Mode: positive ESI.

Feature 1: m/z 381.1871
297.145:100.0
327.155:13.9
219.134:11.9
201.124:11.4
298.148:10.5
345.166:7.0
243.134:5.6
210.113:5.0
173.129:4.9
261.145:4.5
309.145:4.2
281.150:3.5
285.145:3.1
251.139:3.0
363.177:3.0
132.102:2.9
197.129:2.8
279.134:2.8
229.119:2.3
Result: C15H29N2O9+; most likely C15H28N2O9 as [M+H]+. No structure assigned. Retention 0.6 min.
Peak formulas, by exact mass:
173.129 C8H17N2O2+
201.124 C9H17N2O3+ (C6H12O6 lost)
219.134 C9H19N2O4+ (C6H10O5 lost)
243.134 C11H19N2O4+ (C4H10O5 lost)
261.145 C11H21N2O5+ (C4H8O4 lost)
297.145 C14H21N2O5+ (CH8O4 lost)
309.145 C15H21N2O5+ (H8O4 lost)
327.155 C15H23N2O6+ (3 H2O lost)
345.166 C15H25N2O7+ (2 H2O lost)

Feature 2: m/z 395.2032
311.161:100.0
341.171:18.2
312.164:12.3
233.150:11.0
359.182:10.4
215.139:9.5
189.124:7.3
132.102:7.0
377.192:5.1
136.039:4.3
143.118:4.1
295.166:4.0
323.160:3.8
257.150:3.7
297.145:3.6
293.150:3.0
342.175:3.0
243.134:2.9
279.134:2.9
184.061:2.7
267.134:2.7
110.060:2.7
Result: C16H31N2O9+; most likely C16H30N2O9 as [M+H]+. No structure assigned. Retention 0.6 min.
Peak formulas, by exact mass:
132.102 C6H14NO2+
136.039 C7H6NO2+
143.118 C7H15N2O+
189.124 C8H17N2O3+
215.139 C10H19N2O3+ (C6H12O6 lost)
233.150 C10H21N2O4+ (C6H10O5 lost)
295.166 C15H23N2O4+ (CH8O5 lost)
311.161 C15H23N2O5+ (CH8O4 lost)
341.171 C16H25N2O6+ (3 H2O lost)
359.182 C16H27N2O7+ (2 H2O lost)
377.192 C16H29N2O8+ (H2O lost)

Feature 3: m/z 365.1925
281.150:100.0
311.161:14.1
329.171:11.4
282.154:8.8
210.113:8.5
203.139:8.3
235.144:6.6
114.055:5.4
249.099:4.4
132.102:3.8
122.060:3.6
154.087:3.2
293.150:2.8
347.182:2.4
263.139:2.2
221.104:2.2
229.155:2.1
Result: C15H29N2O8+; most likely C15H28N2O8 as [M+H]+. No structure assigned. Retention 0.6 min.
Peak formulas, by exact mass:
114.055 C5H8NO2+
203.139 C9H19N2O3+ (C6H10O5 lost)
235.144 C13H19N2O2+ (C2H10O6 lost)
281.150 C14H21N2O4+ (CH8O4 lost)
311.161 C15H23N2O5+ (3 H2O lost)
329.171 C15H25N2O6+ (2 H2O lost)

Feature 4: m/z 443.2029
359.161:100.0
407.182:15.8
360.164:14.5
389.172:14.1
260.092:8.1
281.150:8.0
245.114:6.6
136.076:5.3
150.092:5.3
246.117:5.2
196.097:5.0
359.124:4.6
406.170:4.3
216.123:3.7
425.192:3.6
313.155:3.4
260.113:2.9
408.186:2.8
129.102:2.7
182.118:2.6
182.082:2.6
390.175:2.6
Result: Ion formula probably C20H31N2O9+. Retention 0.6 min.
Peak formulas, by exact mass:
136.076 C8H10NO+
150.092 C9H12NO+
196.097 C10H14NO3+
245.114 C10H17N2O5+ (C10H14O4 lost)
281.150 C14H21N2O4+ (C6H10O5 lost)
359.124 C18H19N2O6+ (C2H12O3 lost)
359.161 C19H23N2O5+ (CH8O4 lost)
389.172 C20H25N2O6+ (3 H2O lost)
407.182 C20H27N2O7+ (2 H2O lost)

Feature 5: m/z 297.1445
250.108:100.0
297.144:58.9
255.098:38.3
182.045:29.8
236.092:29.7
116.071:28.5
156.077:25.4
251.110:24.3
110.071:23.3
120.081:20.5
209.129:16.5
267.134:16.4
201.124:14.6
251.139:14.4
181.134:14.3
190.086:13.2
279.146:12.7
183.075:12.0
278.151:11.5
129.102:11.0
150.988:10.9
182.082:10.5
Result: Ion formula probably C14H21N2O5+. This ion alone may not settle the call. Retention 0.7 min.
Peak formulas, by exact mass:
116.071 C5H10NO2+ (C9H11NO3 lost)
181.134 C10H17N2O+ (C4H4O4 lost)
182.045 C8H8NO4+ (C6H13NO lost)
182.082 C9H12NO3+ (C5H9NO2 lost)
190.086 C11H12NO2+ (C3H9NO3 lost)
201.124 C9H17N2O3+ (C5H4O2 lost)
209.129 C11H17N2O2+ (C3H4O3 lost)
236.092 C12H14NO4+ (C2H7NO lost)
250.108 C13H16NO4+ (CH5NO lost)
251.139 C13H19N2O3+ (CH2O2 lost)
255.098 C11H15N2O5+ (C3H6 lost)
267.134 C13H19N2O4+ (CH2O lost)
297.144 precursor

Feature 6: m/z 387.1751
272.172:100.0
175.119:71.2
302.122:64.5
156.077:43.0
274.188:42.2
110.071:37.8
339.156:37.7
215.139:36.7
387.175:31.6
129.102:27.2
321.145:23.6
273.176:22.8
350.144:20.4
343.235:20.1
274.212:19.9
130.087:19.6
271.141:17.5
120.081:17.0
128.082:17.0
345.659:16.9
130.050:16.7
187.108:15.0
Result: Low-mass fragments fit 156.077 C6H10N3O2+, 130.087 C6H12NO2+, 130.050 C5H8NO3+, 128.082 C5H10N3O+, 110.071 C5H8N3+. Retention 0.7 min.

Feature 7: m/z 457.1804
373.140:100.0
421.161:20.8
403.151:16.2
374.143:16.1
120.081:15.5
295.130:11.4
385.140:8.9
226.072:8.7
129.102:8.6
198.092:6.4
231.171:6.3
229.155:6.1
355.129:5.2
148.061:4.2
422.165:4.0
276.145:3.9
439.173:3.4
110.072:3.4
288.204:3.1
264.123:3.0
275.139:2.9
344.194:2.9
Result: Tentative formulas, best first: C20H29N2O10+, score 0.19. Retention 0.7 min.

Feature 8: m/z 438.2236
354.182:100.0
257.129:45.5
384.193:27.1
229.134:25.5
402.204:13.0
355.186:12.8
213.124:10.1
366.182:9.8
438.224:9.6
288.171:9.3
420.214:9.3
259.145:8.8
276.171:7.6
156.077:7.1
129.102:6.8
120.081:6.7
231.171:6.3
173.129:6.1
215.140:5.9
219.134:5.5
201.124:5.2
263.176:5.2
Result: C21H32N3O7+; most likely C21H31N3O7 as [M+H]+. No structure assigned. Retention 0.7 min.
Peak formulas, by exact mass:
156.077 C6H10N3O2+
173.129 C8H17N2O2+
201.124 C9H17N2O3+
213.124 C10H17N2O3+
215.140 C10H19N2O3+
219.134 C9H19N2O4+
229.134 C14H17N2O+
231.171 C11H23N2O3+
257.129 C15H17N2O2+ (C6H15NO5 lost)
259.145 C15H19N2O2+ (C6H13NO5 lost)
263.176 C15H23N2O2+ (C6H9NO5 lost)
276.171 C15H22N3O2+ (C6H10O5 lost)
288.171 C16H22N3O2+ (C5H10O5 lost)
354.182 C20H24N3O3+ (CH8O4 lost)
366.182 C21H24N3O3+ (H8O4 lost)
384.193 C21H26N3O4+ (3 H2O lost)
402.204 C21H28N3O5+ (2 H2O lost)
420.214 C21H30N3O6+ (H2O lost)
438.224 precursor

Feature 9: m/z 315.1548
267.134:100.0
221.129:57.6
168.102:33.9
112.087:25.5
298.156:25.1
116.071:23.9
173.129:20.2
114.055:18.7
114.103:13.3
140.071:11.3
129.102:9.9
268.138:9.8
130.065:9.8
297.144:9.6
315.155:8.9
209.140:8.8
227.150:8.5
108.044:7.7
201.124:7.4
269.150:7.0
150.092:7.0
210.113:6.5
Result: C14H23N2O6+; most likely C14H22N2O6 as [M+H]+. No structure assigned. Retention 0.7 min.
Peak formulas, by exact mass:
108.044 C6H6NO+
114.055 C5H8NO2+
116.071 C5H10NO2+ (C9H13NO4 lost)
130.065 C9H8N+ (C5H15NO6 lost)
140.071 C7H10NO2+ (C7H13NO4 lost)
150.092 C9H12NO+ (C5H11NO5 lost)
168.102 C9H14NO2+ (C5H9NO4 lost)
173.129 C8H17N2O2+ (C6H6O4 lost)
201.124 C9H17N2O3+ (C5H6O3 lost)
210.113 C11H16NO3+ (C3H7NO3 lost)
221.129 C12H17N2O2+ (C2H6O4 lost)
267.134 C13H19N2O4+ (CH4O2 lost)
269.150 C13H21N2O4+ (CH2O2 lost)
297.144 C14H21N2O5+ (H2O lost)
315.155 precursor

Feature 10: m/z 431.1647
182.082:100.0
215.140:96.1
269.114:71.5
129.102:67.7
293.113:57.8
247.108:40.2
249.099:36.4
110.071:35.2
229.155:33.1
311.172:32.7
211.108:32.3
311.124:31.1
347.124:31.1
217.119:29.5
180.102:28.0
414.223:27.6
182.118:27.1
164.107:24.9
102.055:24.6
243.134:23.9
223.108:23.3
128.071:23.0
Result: C18H27N2O10+; most likely C18H26N2O10 as [M+H]+. No structure assigned. Class: Carboxylic acids and derivatives. A better scan would help confirm this. Retention 0.7 min.
Peak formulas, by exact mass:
102.055 C4H8NO2+
128.071 C6H10NO2+
164.107 C10H14NO+
180.102 C10H14NO2+
182.082 C9H12NO3+
182.118 C10H16NO2+
211.108 C10H15N2O3+
215.140 C10H19N2O3+
217.119 C9H17N2O4+
223.108 C11H15N2O3+
229.155 C11H21N2O3+
243.134 C11H19N2O4+ (C7H8O6 lost)
247.108 C13H15N2O3+ (C5H12O7 lost)
249.099 C13H15NO4+•
269.114 C12H17N2O5+ (C6H10O5 lost)
293.113 C14H17N2O5+ (C4H10O5 lost)
311.124 C14H19N2O6+ (C4H8O4 lost)
311.172 C16H25NO5+•
347.124 C17H19N2O6+ (CH8O4 lost)

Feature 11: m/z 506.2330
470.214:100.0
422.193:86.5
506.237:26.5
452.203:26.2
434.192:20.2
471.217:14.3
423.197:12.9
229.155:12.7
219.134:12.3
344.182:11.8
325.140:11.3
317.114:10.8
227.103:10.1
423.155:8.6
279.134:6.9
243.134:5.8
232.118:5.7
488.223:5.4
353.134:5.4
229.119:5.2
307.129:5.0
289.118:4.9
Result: C21H36N3O11+; most likely C21H35N3O11 as [M+H]+. No structure assigned. Retention 0.7 min.
Peak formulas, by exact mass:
219.134 C9H19N2O4+
227.103 C10H15N2O4+
229.119 C10H17N2O4+
229.155 C11H21N2O3+
232.118 C10H18NO5+
243.134 C11H19N2O4+
279.134 C14H19N2O4+
325.140 C15H21N2O6+ (C6H15NO5 lost)
344.182 C15H26N3O6+ (C6H10O5 lost)
422.193 C20H28N3O7+ (CH8O4 lost)
434.192 C21H28N3O7+ (H8O4 lost)
452.203 C21H30N3O8+ (3 H2O lost)
470.214 C21H32N3O9+ (2 H2O lost)
488.223 C21H34N3O10+ (H2O lost)
506.237 precursor

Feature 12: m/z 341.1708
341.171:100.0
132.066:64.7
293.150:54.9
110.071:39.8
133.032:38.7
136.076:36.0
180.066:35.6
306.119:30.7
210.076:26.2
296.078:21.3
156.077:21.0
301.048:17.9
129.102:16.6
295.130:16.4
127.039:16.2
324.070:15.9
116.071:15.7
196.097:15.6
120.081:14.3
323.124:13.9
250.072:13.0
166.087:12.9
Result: C16H25N2O6+; most likely C16H24N2O6 as [M+H]+. No structure assigned. Retention 0.7 min.
Peak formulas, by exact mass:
116.071 C5H10NO2+
127.039 C6H7O3+
132.066 C5H10NO3+
136.076 C8H10NO+
166.087 C9H12NO2+ (C7H13NO4 lost)
180.066 C9H10NO3+ (C7H15NO3 lost)
196.097 C10H14NO3+ (C6H11NO3 lost)
210.076 C10H12NO4+ (C6H13NO2 lost)
293.150 C15H21N2O4+ (CH4O2 lost)
295.130 C14H19N2O5+ (C2H6O lost)
341.171 precursor

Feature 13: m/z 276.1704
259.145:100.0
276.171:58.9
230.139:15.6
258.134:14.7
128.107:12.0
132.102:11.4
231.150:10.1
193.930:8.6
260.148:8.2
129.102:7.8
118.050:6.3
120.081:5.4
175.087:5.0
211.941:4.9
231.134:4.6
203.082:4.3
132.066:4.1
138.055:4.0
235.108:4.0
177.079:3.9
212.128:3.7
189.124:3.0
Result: Composition C15H22N3O2+; not identified further. Class: Carboxylic acids and derivatives. A better scan would help confirm this. Retention 0.7 min.
Peak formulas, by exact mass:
128.107 C7H14NO+ (C8H8N2O lost)
132.102 C6H14NO2+ (C9H8N2 lost)
138.055 C7H8NO2+ (C8H14N2 lost)
175.087 C10H11N2O+ (C5H11NO lost)
203.082 C11H11N2O2+ (C4H11N lost)
231.150 C14H19N2O+ (CH3NO lost)
259.145 C15H19N2O2+ (NH3 lost)
276.171 precursor
Chance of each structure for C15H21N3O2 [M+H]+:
3-(4-aminobutyl)-6-benzylpiperazine-2,5-dione, NCCCCC1NC(=O)C(Cc2ccccc2)NC1=O, p=35%
something else, p=65%

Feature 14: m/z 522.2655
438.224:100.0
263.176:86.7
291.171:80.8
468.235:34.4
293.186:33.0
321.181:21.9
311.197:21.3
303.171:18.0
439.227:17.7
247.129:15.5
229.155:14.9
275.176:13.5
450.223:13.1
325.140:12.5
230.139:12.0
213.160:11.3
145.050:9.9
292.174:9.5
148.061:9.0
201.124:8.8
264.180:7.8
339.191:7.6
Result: Mass differences fit 3 H2O to 468.235. Low-mass fragments fit 148.061 C5H10NO4+, 145.050 C6H9O4+. Retention 0.7 min.

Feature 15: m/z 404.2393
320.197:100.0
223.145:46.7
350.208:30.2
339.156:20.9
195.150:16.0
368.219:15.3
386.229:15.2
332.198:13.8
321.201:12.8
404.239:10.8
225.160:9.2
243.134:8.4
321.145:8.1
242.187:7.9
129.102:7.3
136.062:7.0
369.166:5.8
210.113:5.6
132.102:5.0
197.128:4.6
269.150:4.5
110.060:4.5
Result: C18H34N3O7+; most likely C18H33N3O7 as [M+H]+. No structure assigned. Retention 0.8 min.
Peak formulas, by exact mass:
110.060 C6H8NO+
132.102 C6H14NO2+
195.150 C11H19N2O+
197.128 C10H17N2O2+
210.113 C11H16NO3+ (C7H18N2O4 lost)
223.145 C12H19N2O2+ (C6H15NO5 lost)
225.160 C12H21N2O2+ (C6H13NO5 lost)
242.187 C12H24N3O2+ (C6H10O5 lost)
243.134 C11H19N2O4+ (C7H15NO3 lost)
269.150 C13H21N2O4+ (C5H13NO3 lost)
320.197 C17H26N3O3+ (CH8O4 lost)
332.198 C18H26N3O3+ (H8O4 lost)
350.208 C18H28N3O4+ (3 H2O lost)
368.219 C18H30N3O5+ (2 H2O lost)
386.229 C18H32N3O6+ (H2O lost)
404.239 precursor

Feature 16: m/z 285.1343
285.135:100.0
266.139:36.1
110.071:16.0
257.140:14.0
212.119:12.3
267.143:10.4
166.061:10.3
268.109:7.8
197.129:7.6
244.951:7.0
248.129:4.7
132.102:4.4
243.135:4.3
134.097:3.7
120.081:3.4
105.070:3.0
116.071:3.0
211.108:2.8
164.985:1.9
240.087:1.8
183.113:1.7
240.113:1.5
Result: Ion formula probably C15H17N4O2+. Retention 0.8 min.

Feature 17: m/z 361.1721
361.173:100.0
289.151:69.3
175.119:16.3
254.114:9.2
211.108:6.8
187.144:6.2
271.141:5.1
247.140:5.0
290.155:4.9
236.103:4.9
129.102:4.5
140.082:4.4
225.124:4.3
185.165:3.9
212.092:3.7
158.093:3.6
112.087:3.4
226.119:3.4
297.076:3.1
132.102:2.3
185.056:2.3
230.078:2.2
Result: C14H25N4O7+; most likely C14H24N4O7 as [M+H]+. No structure assigned. A better scan would help confirm this. Retention 0.8 min.
Peak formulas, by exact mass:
112.087 C5H10N3+
140.082 C6H10N3O+
158.093 C6H12N3O2+
175.119 C6H15N4O2+ (C8H10O5 lost)
185.165 C10H21N2O+ (C4H4N2O6 lost)
187.144 C9H19N2O2+ (C5H6N2O5 lost)
211.108 C10H15N2O3+ (C4H10N2O4 lost)
212.092 C10H14NO4+ (C4H11N3O3 lost)
225.124 C11H17N2O3+ (C3H8N2O4 lost)
226.119 C10H16N3O3+ (C4H9NO4 lost)
236.103 C11H14N3O3+ (C3H11NO4 lost)
247.140 C9H19N4O4+ (C5H6O3 lost)
254.114 C11H16N3O4+ (C3H9NO3 lost)
271.141 C11H19N4O4+ (C3H6O3 lost)
289.151 C11H21N4O5+ (C3H4O2 lost)
361.173 precursor

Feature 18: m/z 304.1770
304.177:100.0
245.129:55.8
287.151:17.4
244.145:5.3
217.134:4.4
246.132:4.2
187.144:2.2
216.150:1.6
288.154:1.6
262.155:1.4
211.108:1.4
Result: [M+H]+ of C15H21N5O2; a weak lead is N=C(N)NCCCC1NC(=O)C(Cc2ccccc2)NC1=O or something close to it. Class: Carboxylic acids and derivatives. Retention 0.9 min.
Peak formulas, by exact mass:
217.134 C13H17N2O+ (C2H5N3O lost)
244.145 C14H18N3O+ (CH4N2O lost)
245.129 C14H17N2O2+ (CH5N3 lost)
287.151 C15H19N4O2+ (NH3 lost)
304.177 precursor
Chance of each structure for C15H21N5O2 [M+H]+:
N=C(N)NCCCC1NC(=O)C(Cc2ccccc2)NC1=O, p=66%
something else, p=34%

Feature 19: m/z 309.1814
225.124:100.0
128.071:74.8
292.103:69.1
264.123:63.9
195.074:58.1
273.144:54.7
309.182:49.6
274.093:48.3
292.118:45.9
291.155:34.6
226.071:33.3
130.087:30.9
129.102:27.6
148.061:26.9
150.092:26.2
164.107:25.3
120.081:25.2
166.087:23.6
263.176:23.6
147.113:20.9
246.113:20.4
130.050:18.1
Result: Ion formula probably C16H25N2O4+. A better scan would help confirm this. Retention 0.9 min.
Peak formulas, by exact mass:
128.071 C6H10NO2+ (C10H15NO2 lost)
130.050 C5H8NO3+ (C11H17NO lost)
130.087 C6H12NO2+ (C10H13NO2 lost)
147.113 C6H15N2O2+ (C10H10O2 lost)
148.061 C5H10NO4+ (C11H15N lost)
150.092 C9H12NO+ (C7H13NO3 lost)
164.107 C10H14NO+ (C6H11NO3 lost)
166.087 C9H12NO2+ (C7H13NO2 lost)
225.124 C11H17N2O3+ (C5H8O lost)
246.113 C14H16NO3+ (C2H9NO lost)
263.176 C15H23N2O2+ (CH2O2 lost)
264.123 C14H18NO4+ (C2H7N lost)
309.182 precursor

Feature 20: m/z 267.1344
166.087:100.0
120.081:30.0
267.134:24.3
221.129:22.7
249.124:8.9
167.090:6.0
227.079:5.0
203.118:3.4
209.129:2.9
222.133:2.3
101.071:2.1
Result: Likely H-Thr-Phe-OH, CC(O)C(N)C(=O)NC(Cc1ccccc1)C(=O)O or a close isomer (C13H18N2O4, [M+H]+). Class: Carboxylic acids and derivatives. Retention 1.0 min.
Peak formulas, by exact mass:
166.087 C9H12NO2+ (C4H7NO2 lost)
221.129 C12H17N2O2+ (CH2O2 lost)
249.124 C13H17N2O3+ (H2O lost)
267.134 precursor
Chance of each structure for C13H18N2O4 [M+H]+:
H-Thr-Phe-OH, CC(O)C(N)C(=O)NC(Cc1ccccc1)C(=O)O, p=84%
something else, p=16%

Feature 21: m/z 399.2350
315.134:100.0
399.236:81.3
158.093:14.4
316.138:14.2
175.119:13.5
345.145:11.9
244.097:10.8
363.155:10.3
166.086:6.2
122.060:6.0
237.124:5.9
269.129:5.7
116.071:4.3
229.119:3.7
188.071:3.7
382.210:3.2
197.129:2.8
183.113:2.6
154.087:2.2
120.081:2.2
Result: Composition C17H31N6O5+; not identified further. A better scan would help confirm this. Some main peaks are unassigned, so the spectrum may be mixed. Retention 1.0 min.

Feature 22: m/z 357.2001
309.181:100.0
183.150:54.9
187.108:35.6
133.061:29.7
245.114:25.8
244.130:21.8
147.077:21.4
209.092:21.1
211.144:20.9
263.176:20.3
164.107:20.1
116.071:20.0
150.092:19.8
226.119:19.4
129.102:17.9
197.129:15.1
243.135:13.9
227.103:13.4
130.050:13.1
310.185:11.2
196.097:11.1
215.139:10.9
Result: Ion formula probably C17H29N2O6+. Retention 1.0 min.
Peak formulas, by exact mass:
116.071 C5H10NO2+
130.050 C5H8NO3+
133.061 C4H9N2O3+
147.077 C5H11N2O3+
150.092 C9H12NO+
164.107 C10H14NO+ (C7H15NO5 lost)
183.150 C10H19N2O+ (C7H10O5 lost)
187.108 C8H15N2O3+ (C9H14O3 lost)
196.097 C10H14NO3+ (C7H15NO3 lost)
197.129 C10H17N2O2+ (C7H12O4 lost)
209.092 C10H13N2O3+ (C7H16O3 lost)
211.144 C11H19N2O2+ (C6H10O4 lost)
215.139 C10H19N2O3+ (C7H10O3 lost)
227.103 C10H15N2O4+ (C7H14O2 lost)
243.135 C11H19N2O4+ (C6H10O2 lost)
245.114 C10H17N2O5+ (C7H12O lost)
263.176 C15H23N2O2+ (C2H6O4 lost)
309.181 C16H25N2O4+ (CH4O2 lost)

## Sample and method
Source: Streptomyces sp. BK438
Instrument: Q Exactive
Preparation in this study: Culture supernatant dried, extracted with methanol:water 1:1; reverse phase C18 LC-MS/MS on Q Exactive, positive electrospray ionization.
Strain: Streptomyces sp. BK438
Medium: R2A
Method: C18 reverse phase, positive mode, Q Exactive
Material: culture supernatant
Extract: methanol-water (1:1)
Project: Populus trees 153 microbial isolates
